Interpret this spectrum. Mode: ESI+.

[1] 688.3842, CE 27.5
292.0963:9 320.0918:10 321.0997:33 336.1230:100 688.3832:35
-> Ranked ion formulas (unconfirmed): C41H54NO8+, score 0.38. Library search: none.

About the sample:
Organism listed for the study: Coptis chinensis
Mass spectrometer: Q Exactive
Data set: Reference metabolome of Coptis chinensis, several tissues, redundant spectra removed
